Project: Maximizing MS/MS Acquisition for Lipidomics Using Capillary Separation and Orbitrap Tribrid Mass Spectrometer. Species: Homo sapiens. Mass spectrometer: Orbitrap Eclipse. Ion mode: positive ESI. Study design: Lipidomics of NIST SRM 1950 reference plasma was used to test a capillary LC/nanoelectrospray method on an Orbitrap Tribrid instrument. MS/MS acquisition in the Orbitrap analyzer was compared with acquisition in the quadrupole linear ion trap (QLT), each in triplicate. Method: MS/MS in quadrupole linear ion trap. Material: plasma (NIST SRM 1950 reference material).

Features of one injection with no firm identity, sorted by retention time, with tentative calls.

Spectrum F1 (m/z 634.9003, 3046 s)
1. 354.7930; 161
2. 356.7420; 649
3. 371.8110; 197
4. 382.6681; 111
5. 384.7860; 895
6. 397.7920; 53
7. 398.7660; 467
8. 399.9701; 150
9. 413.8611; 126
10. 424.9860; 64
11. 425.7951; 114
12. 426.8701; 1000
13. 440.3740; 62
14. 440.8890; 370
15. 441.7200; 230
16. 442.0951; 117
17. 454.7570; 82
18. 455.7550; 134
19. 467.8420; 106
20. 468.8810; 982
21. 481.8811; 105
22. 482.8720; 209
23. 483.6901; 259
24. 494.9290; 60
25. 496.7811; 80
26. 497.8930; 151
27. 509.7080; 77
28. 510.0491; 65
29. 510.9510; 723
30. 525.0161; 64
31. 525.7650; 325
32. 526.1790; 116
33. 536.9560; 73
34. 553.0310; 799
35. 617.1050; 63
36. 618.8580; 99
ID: Likely inorganic or metal-containing ion. Estimated probability 0.65.

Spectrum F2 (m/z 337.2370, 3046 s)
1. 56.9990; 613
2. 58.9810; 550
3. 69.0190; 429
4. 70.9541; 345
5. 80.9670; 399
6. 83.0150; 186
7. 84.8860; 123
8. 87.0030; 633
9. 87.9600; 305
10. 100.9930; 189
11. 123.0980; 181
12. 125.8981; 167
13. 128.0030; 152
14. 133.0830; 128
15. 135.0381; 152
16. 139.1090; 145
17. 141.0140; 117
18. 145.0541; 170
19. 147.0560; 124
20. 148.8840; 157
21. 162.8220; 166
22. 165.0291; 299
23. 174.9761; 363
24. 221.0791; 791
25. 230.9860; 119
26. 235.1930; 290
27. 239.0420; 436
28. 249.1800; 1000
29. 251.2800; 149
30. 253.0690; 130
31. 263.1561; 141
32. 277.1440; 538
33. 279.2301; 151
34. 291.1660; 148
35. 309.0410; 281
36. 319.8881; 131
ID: Ion formula probably C20H33O4+. Much of the strong signal is not assigned to this ion.

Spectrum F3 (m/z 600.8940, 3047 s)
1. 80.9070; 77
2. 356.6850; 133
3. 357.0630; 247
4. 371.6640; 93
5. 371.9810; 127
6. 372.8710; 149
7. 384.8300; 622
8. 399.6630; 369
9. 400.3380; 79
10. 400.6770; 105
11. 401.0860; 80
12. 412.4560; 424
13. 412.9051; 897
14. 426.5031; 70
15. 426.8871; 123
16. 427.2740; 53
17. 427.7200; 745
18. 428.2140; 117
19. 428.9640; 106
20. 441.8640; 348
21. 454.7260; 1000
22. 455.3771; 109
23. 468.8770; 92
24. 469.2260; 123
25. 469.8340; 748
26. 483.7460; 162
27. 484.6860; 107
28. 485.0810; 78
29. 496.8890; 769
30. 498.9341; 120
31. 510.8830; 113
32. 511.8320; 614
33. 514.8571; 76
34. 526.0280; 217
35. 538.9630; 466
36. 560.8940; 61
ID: Likely inorganic or metal-containing ion. Estimated probability 0.65.

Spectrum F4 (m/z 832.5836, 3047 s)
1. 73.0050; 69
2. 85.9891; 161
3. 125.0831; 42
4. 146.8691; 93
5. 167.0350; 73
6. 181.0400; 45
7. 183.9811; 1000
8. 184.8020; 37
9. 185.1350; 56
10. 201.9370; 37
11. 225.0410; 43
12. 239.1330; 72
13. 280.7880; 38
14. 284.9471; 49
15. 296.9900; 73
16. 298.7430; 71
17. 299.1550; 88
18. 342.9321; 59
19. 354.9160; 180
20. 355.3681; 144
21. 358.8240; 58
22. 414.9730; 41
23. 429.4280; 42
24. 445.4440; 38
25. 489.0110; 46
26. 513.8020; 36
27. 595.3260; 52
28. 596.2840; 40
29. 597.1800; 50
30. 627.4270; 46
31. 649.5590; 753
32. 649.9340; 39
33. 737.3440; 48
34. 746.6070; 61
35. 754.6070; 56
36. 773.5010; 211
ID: Ion formula probably C48H83NO8P+. A better scan would help confirm this.

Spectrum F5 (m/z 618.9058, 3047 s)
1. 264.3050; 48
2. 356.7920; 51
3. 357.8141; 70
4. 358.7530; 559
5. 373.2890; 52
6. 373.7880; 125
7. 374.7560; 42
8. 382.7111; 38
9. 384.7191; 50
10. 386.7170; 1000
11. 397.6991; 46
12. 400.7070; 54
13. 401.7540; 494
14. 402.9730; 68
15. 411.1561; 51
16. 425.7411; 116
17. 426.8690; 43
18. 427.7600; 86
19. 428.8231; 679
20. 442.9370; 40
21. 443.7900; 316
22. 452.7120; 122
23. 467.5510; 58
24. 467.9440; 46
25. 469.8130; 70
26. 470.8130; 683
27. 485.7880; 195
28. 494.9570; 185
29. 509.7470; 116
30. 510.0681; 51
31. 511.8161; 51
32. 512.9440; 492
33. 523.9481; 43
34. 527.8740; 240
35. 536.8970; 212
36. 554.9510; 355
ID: Likely inorganic or metal-containing ion. Estimated probability 0.65.

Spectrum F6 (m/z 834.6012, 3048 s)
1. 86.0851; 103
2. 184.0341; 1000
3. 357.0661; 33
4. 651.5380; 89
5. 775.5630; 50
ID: Composition C48H85NO8P+; not identified further. A better scan would help confirm this.

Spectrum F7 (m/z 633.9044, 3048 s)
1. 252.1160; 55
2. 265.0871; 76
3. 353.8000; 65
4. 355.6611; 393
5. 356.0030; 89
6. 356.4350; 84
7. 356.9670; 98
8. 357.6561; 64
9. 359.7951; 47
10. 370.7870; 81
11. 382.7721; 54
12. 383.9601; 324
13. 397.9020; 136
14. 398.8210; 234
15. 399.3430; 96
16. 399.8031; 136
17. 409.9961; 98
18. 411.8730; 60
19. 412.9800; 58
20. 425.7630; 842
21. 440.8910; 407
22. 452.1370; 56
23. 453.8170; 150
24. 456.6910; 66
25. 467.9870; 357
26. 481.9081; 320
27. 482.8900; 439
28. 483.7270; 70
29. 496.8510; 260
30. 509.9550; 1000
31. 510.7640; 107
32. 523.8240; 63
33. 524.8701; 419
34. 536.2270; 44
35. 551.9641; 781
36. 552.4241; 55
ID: Likely inorganic or metal-containing ion. Estimated probability 0.65.

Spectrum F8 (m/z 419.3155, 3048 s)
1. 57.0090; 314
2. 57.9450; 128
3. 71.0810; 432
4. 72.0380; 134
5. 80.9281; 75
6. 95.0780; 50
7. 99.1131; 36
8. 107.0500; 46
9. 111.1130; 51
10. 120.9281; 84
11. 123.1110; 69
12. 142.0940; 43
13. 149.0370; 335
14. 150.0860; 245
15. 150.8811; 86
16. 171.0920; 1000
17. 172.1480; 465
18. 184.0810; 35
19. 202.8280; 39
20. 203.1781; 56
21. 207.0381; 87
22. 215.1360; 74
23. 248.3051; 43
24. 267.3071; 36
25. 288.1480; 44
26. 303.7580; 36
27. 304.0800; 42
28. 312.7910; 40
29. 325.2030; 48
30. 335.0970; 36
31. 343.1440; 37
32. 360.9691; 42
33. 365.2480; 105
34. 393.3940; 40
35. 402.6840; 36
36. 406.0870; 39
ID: Ion formula probably C26H43O4+. Much of the strong signal is not assigned to this ion.

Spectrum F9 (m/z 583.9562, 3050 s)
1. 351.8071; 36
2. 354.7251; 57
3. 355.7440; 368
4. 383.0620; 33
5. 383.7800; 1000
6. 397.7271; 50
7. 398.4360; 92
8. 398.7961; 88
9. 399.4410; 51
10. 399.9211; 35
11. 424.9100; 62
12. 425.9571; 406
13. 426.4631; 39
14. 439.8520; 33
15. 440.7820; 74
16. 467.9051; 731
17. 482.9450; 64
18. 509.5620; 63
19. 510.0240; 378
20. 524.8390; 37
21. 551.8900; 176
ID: Likely inorganic or metal-containing ion. Estimated probability 0.65.

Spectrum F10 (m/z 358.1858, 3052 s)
1. 54.9320; 80
2. 56.9490; 114
3. 68.9330; 37
4. 70.8931; 68
5. 73.0000; 88
6. 81.1160; 42
7. 83.0500; 52
8. 85.0990; 85
9. 91.0250; 77
10. 95.0430; 56
11. 97.0290; 83 = C5H5O2+
12. 99.0080; 1000 = C4H3O3+
13. 100.0090; 354
14. 109.1071; 40
15. 177.0730; 39
16. 226.0981; 62
17. 269.0301; 35
18. 270.0960; 169 = C12H16NO6+ (loss of C5H12O)
19. 341.0870; 70
ID: Ion formula probably C17H28NO7+. Estimated probability 0.78.

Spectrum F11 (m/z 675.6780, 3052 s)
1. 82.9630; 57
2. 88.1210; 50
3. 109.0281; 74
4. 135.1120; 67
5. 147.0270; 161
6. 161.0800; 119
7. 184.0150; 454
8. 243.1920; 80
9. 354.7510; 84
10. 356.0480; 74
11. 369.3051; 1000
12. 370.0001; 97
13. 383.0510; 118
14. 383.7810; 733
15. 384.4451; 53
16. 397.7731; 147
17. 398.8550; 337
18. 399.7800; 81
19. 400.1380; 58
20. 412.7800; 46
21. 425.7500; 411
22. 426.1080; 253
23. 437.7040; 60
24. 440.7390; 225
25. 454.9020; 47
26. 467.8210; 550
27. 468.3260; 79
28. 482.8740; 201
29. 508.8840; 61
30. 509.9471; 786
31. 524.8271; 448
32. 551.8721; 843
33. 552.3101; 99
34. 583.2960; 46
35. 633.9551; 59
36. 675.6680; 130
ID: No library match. No confident formula.

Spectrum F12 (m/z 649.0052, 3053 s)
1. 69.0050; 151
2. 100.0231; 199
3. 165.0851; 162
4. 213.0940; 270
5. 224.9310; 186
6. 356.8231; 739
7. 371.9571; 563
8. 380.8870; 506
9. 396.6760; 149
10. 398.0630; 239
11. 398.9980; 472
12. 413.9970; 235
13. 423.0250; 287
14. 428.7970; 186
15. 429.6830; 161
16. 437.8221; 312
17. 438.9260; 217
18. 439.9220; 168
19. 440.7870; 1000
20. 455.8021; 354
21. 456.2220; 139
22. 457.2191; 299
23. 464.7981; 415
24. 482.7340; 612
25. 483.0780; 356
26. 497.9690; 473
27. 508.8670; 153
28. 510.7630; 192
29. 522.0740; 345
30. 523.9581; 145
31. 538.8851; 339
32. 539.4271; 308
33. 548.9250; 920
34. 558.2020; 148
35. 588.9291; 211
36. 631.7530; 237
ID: Likely inorganic or metal-containing ion. Estimated probability 0.65.

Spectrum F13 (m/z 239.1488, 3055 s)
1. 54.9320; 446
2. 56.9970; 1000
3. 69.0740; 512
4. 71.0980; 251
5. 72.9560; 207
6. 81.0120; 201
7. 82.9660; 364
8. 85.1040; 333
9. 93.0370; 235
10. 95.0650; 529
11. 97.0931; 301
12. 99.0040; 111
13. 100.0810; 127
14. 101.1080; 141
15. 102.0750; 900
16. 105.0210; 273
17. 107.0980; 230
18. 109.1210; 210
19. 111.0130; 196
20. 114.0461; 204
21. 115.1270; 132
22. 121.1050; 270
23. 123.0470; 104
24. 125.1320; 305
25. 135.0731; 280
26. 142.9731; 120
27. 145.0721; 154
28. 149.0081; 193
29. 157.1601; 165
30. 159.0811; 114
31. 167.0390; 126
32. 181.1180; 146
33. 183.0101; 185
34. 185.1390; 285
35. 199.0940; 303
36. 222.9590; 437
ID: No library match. No confident formula.

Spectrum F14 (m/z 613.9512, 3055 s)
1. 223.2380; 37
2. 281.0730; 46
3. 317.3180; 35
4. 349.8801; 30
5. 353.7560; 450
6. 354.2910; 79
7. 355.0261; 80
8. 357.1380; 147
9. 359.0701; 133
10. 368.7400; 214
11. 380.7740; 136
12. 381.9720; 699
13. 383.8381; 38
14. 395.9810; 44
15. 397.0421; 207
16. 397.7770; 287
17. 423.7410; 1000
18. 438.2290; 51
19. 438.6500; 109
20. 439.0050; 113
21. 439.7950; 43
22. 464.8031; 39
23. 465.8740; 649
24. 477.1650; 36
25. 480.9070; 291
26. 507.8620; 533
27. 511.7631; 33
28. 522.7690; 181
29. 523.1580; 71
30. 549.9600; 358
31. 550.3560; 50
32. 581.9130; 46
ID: Likely inorganic or metal-containing ion. Estimated probability 0.65.

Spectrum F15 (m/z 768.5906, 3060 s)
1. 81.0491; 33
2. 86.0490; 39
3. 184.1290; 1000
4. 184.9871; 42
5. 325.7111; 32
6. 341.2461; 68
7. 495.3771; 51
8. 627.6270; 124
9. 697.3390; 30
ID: Ion formula probably C44H83NO7P+. Much of the strong signal is not assigned to this ion.

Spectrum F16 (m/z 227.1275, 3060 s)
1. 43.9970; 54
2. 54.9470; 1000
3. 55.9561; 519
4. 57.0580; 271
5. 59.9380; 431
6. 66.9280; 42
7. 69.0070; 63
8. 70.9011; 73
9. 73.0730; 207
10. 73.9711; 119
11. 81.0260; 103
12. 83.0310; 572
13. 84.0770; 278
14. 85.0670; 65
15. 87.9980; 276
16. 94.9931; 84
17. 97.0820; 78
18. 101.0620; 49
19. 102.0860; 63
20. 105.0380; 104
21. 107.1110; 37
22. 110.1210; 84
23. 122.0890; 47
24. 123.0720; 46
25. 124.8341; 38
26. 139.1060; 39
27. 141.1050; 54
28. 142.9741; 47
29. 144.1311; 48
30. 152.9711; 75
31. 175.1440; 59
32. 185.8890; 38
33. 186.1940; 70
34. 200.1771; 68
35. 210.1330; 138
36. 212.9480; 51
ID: Ion formula probably C12H19O4+. A better scan would help confirm this. Much of the strong signal is not assigned to this ion.
